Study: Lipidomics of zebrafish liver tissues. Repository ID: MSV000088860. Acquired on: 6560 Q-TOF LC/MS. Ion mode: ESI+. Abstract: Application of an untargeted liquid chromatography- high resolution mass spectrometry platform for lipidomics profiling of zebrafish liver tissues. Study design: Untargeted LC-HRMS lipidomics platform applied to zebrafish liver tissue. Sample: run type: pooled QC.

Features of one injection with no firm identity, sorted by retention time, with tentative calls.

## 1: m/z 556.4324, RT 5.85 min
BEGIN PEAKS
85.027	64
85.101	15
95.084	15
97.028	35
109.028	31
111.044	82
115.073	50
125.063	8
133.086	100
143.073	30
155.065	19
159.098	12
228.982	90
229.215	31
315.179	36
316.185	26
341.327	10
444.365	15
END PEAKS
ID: Low-mass fragments fit 133.086 C6H13O3+, 111.044 C6H7O2+, 85.101 C6H13+. Possible markers: 133.086 (polyethylene glycol unit).

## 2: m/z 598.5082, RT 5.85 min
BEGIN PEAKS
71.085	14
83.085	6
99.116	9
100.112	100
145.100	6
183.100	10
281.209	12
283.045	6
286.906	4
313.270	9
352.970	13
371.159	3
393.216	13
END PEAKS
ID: Low-mass fragments fit 100.112 C6H14N+, 99.116 C7H15+, 83.085 C6H11+, 71.085 C5H11+.

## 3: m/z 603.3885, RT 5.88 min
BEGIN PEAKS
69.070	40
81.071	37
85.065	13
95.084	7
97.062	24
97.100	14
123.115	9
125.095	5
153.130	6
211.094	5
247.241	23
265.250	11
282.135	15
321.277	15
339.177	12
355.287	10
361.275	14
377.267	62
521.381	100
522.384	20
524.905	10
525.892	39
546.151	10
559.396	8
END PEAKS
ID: Low-mass fragments fit 85.065 C5H9O+, 81.071 C6H9+, 69.070 C5H9+.

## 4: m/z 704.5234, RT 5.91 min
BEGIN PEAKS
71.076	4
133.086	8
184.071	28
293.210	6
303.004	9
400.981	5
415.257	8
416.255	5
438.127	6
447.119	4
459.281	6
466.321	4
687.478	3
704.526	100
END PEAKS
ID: The ion is C38H75NO8P+. A better scan would help confirm this.

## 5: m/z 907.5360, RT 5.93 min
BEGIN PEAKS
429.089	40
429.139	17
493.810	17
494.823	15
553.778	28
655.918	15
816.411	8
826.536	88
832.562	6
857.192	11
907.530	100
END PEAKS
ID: Ion formula probably C47H81NaO13P+. A better scan would help confirm this.

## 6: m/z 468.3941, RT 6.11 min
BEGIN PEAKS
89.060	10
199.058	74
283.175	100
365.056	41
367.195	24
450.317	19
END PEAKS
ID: Ion formula probably C24H54NO7+. Much of the strong signal is not assigned to this ion.

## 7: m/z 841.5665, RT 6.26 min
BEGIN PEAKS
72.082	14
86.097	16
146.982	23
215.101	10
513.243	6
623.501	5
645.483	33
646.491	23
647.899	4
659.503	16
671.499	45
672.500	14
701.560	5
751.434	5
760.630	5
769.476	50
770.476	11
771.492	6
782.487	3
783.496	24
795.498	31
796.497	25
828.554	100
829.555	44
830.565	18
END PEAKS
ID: Ion formula probably C47H80NNaO8P+.

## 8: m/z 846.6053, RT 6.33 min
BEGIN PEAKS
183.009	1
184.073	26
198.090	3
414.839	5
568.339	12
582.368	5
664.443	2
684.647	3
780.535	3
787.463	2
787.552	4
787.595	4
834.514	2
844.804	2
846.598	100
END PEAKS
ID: Ion formula probably C49H85NO8P+.
Annotated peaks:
  184.073: C5H15NO4P+
  198.090: C13H12NO+
  568.339: C30H51NO7P+
  582.368: C32H55O7P+•
  780.535: C47H75NO6P+ loss of C2H10O2
  787.552: C46H78NO7P+•
  846.598: C49H85NO8P+ (precursor)

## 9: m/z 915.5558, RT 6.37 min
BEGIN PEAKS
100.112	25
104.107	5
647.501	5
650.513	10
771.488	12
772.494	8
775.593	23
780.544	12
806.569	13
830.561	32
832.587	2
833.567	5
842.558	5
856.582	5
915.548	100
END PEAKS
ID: Low-mass fragments fit 104.107 C5H14NO+, 100.112 C6H14N+.

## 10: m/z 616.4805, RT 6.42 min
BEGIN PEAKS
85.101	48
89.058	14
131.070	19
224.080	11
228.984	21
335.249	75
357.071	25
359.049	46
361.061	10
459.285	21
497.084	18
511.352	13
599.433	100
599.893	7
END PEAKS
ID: Low-mass fragments fit 131.070 C6H11O3+, 85.101 C6H13+.

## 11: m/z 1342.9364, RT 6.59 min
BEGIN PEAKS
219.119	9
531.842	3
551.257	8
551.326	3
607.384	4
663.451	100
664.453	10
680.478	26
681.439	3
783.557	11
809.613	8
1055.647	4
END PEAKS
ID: Ion formula probably C84H130NO8P2+. Another ion of the same compound would help confirm this. Much of the strong signal is not assigned to this ion.

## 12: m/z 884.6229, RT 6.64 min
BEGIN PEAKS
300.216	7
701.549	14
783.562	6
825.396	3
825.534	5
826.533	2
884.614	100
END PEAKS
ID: Likely the lipid PC 42:6 (C50H88NO8P, [M+Na]+). A better scan would help confirm this.
Annotated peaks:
  825.534: C47H79NaO8P+ loss of C3H9N
  826.533: C46H78NNaO8P+ loss of C4H10
  884.614: C50H88NNaO8P+ (precursor)

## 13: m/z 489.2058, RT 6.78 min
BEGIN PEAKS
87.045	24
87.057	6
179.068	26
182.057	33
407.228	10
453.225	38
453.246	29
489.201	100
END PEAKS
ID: Mass differences fit HCl to 453.225. Low-mass fragments fit 87.045 C4H7O2+.

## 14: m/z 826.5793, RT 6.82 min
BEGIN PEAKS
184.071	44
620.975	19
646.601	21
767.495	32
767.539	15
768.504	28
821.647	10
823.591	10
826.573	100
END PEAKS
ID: Ion formula probably C47H82NNaO7P+.
Annotated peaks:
  767.495: C44H73NaO7P+ loss of C3H9N
  768.504: C44H74NaO7P+•
  826.573: C47H82NNaO7P+ (precursor)

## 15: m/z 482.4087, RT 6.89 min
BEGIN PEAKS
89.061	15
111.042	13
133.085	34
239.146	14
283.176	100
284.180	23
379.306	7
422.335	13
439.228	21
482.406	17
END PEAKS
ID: Ion formula probably C25H56NO7+. The call may need more than this one scan.
